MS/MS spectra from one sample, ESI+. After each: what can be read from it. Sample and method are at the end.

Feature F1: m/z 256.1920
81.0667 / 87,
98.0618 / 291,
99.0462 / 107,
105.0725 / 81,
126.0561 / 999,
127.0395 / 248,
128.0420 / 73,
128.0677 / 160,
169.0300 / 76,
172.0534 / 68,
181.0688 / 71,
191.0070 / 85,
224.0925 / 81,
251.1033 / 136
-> Likely formula C14H25NO3 ([M+H]+, ion C14H26NO3+). This scan alone may not settle the call. (p = 0.75). It comes off at 243 s.
Peaks:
  127.0395 C6H7O3+
  126.0561 C6H8NO2+

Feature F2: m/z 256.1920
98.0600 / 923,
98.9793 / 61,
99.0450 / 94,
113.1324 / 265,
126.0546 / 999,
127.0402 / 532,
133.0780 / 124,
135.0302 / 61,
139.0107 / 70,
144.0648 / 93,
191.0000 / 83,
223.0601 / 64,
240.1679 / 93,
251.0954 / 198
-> Likely formula C14H25NO3 ([M+H]+, ion C14H26NO3+). (p = 0.81). It comes off at 244 s.
Peaks:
  144.0648 C6H10NO3+
  127.0402 C6H7O3+
  126.0546 C6H8NO2+
  113.1324 C8H17+
  99.0450 C5H7O2+
  98.0600 C5H8NO+

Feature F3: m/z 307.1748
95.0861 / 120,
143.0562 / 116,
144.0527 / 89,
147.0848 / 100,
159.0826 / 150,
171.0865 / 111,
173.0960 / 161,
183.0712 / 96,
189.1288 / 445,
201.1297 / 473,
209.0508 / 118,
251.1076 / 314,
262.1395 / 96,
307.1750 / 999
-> Small ions: 95.0861 C7H11+. It comes off at 238 s.

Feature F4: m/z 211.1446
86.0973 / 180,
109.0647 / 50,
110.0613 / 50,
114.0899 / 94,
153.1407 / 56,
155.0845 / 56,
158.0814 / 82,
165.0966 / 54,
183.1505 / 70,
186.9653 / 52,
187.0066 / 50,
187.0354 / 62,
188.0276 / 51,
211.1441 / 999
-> Tentatively Cyclo(proline-leucine), CC(C)CC1NC(=O)C2CCCN2C1=O or a related isomer (C11H18N2O2, [M+H]+). It comes off at 236 s.

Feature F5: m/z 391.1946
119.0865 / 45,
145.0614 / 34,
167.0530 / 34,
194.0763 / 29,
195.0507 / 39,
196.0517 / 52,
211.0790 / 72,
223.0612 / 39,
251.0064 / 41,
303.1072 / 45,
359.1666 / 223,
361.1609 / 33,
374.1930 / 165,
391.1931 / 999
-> Precursor loses CH4O to 359.1666. Small ions: 119.0865 C9H11+. It comes off at 244 s.

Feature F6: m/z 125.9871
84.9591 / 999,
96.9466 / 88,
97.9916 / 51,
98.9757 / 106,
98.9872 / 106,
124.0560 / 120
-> Likely inorganic or metal-containing ion. (p = 0.65). It comes off at 233 s.

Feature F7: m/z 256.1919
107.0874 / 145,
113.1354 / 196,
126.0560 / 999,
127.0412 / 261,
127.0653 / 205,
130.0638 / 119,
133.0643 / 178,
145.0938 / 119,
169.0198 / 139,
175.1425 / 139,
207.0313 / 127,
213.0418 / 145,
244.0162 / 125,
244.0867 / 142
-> Tentative composition C14H26NO3+. Much of the strong signal is not assigned to this ion. It comes off at 240 s.

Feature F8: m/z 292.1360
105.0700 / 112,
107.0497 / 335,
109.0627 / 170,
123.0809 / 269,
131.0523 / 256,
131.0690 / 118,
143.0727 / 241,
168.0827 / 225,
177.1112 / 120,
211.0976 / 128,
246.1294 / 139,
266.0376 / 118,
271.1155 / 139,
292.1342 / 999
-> Precursor loses CH2O2 to 246.1294. Small ions: 123.0809 C8H11O+, 107.0497 C7H7O+, 105.0700 C8H9+. It comes off at 258 s.

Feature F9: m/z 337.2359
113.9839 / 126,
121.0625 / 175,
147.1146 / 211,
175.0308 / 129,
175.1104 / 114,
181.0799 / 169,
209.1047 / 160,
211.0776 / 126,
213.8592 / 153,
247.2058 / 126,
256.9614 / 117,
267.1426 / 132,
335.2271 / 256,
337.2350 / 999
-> Composition C18H34NaO4+; not identified further. Another ion of the same compound would help confirm this. It comes off at 253 s.

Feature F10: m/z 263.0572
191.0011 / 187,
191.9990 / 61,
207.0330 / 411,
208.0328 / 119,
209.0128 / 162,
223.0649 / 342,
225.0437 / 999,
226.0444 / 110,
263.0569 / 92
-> Likely siloxane background ion. (p = 0.95). It comes off at 234 s.

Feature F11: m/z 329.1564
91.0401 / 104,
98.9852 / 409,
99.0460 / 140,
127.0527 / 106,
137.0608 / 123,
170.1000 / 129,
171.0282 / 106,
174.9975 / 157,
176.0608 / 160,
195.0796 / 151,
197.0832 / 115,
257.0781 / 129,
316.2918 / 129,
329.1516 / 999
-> Small ions: 137.0608 C8H9O2+, 91.0401 C3H7O3+. It comes off at 237 s.

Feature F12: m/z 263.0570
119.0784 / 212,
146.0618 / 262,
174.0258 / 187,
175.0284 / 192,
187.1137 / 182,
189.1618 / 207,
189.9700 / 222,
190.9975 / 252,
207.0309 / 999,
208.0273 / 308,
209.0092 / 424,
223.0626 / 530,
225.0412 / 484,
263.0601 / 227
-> Likely siloxane background ion. This scan alone may not settle the call. (p = 0.93). It comes off at 247 s.

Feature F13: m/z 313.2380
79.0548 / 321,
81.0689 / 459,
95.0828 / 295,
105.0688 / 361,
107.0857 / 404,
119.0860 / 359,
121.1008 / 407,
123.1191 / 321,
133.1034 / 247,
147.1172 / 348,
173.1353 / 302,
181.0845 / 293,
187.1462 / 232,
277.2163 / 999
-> Likely formula C18H32O4 ([M+H]+, ion C18H33O4+). It comes off at 234 s.

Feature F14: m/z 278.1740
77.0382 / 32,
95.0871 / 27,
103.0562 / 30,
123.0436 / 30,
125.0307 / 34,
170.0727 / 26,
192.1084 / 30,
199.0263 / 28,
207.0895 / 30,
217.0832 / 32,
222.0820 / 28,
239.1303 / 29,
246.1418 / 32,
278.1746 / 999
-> Tentative composition C16H24NO3+. This scan alone may not settle the call. It comes off at 241 s.

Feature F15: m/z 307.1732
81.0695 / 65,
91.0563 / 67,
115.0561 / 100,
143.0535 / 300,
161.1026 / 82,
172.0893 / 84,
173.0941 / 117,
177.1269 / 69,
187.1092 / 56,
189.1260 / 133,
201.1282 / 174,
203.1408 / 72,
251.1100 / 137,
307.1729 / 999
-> Tentative formulas, best first: C18H27O2S+ (score 0.20, explains 49%). Precursor loses C4H8 to 251.1100. Small ions: 81.0695 C6H9+. It comes off at 236 s.

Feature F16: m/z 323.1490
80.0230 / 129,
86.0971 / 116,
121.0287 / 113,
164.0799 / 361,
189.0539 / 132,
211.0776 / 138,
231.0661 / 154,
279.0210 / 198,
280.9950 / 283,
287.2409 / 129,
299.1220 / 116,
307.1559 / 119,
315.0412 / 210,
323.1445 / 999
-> Small ions: 86.0971 C5H12N+. It comes off at 239 s.

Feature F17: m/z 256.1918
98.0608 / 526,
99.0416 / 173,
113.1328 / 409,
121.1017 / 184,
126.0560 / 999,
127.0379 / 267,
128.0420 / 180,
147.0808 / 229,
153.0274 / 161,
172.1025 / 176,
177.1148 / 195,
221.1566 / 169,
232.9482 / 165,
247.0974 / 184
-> Composition C14H26NO3+; not identified further. It comes off at 242 s.

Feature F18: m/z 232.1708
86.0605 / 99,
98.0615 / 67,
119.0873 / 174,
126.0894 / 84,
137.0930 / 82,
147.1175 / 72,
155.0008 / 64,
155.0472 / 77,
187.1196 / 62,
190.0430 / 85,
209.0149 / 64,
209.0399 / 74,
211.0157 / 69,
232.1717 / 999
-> Composition C15H22NO+; not identified further. This scan alone may not settle the call. It comes off at 234 s.

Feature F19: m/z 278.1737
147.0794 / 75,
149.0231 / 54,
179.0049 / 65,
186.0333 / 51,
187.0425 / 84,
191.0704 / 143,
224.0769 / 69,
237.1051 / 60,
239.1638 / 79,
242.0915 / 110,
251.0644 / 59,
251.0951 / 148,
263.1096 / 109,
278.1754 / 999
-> Tentative composition C16H24NO3+. This scan alone may not settle the call. It comes off at 243 s.

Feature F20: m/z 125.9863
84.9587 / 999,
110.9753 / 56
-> Likely inorganic or metal-containing ion. (p = 0.80). It comes off at 247 s.

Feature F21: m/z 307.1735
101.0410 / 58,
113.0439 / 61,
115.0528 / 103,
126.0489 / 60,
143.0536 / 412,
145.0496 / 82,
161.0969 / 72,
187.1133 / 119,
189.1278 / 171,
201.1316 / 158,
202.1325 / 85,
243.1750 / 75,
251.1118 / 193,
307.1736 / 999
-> Tentative formulas, best first: C18H27O2S+ (score 0.38, explains 44%). Precursor loses C4H8 to 251.1118. It comes off at 237 s.

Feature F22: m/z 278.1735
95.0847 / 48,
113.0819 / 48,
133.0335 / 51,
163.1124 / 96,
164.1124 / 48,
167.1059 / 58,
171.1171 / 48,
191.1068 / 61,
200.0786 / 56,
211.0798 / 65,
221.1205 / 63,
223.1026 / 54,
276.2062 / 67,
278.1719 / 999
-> Tentative composition C14H25NNaO3+. Another ion of the same compound would help confirm this. It comes off at 240 s.

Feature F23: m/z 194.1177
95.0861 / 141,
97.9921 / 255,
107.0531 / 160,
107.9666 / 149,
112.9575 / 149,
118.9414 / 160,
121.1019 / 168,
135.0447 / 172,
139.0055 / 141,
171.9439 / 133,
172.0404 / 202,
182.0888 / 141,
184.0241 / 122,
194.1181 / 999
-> Tentative composition C11H16NO2+. It comes off at 257 s.

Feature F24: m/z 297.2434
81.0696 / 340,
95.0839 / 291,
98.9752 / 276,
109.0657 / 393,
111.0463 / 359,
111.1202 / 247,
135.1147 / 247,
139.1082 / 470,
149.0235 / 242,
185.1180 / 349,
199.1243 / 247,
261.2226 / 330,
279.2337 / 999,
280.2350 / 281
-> Composition C18H33O3+; not identified further. Much of the strong signal is not assigned to this ion. It comes off at 257 s.

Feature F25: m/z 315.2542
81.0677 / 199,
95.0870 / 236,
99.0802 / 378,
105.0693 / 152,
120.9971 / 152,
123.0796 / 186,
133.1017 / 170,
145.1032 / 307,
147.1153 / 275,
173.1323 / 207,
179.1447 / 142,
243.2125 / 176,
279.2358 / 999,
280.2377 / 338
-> Likely formula C18H34O4 ([M+H]+, ion C18H35O4+). It comes off at 251 s.

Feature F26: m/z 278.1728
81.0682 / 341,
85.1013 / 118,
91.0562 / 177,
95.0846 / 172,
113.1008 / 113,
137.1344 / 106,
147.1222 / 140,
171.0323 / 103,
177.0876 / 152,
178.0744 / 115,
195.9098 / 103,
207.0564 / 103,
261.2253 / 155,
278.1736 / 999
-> Composition C14H25NNaO3+; not identified further. Another ion of the same compound would help confirm this. It comes off at 250 s.

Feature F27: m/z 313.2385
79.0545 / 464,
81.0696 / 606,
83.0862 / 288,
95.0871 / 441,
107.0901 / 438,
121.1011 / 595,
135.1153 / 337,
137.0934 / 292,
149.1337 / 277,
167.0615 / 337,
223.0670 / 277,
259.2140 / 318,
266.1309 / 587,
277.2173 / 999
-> Composition C18H33O4+; not identified further. Much of the strong signal is not assigned to this ion. It comes off at 236 s.

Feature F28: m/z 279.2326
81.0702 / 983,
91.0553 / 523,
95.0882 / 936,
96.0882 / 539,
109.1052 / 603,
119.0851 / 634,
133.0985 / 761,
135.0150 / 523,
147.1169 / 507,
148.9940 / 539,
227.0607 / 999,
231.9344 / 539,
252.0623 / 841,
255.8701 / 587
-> Composition C18H31O2+; not identified further. It comes off at 252 s.

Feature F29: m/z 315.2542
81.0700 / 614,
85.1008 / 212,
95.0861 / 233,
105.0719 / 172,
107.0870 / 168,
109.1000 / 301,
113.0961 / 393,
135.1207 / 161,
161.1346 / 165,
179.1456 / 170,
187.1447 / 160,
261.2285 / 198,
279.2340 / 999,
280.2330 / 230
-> Tentative composition C18H35O4+. (p = 0.79). It comes off at 250 s.
Peaks:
  279.2340 C18H31O2+ (2 H2O lost)
  113.0961 C7H13O+
  95.0861 C7H11+
  85.1008 C6H13+
  81.0700 C6H9+

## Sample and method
Sample origin: Gordonibacter pamelaeae
Acquired on: maXis
Preparation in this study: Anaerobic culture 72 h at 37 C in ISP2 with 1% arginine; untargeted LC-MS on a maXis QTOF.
Sample metadata: method: maXis; strain: 3C; time: 72 h; medium: ISP2 with 1% arginine; setting: anaerobic, 37 C
Dataset: UCSF E lenta cultures of 30 isolates
